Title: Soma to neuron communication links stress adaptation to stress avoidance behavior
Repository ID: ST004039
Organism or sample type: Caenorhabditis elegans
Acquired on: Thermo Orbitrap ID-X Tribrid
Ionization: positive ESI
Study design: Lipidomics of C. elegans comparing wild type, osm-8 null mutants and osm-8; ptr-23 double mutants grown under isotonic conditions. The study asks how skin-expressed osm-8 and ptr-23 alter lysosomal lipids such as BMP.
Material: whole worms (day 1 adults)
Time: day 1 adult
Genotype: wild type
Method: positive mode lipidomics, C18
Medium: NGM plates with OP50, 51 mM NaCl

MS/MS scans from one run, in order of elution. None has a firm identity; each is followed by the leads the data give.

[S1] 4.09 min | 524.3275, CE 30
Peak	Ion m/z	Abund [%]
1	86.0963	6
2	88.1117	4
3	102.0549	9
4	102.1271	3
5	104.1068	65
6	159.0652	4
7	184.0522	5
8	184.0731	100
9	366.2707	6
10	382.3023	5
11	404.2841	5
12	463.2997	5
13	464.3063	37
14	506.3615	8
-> Neutral losses: C2H4O2 to 464.3063. Fragments with one fitting formula: 104.1068 C5H14NO+, 102.0549 C4H8NO2+, 86.0963 C5H12N+. Possible markers: 104.1068 (choline). The spectrum may be mixed.

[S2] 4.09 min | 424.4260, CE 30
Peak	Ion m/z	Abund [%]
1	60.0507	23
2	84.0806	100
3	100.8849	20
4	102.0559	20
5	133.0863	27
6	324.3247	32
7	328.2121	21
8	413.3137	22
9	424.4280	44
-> Fragments with one fitting formula: 84.0806 C5H10N+. Possible markers: 84.0806 (lysine or pipecolate immonium). Ranked ion formulas (unconfirmed): C26H54N3O+, score 0.16. The spectrum may be mixed.

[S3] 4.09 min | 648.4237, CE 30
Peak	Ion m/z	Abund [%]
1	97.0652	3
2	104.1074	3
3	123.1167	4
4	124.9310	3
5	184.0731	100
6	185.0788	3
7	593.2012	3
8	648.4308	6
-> Best ion formula, uncertain: C33H63NO9P+. Estimated probability 0.63.
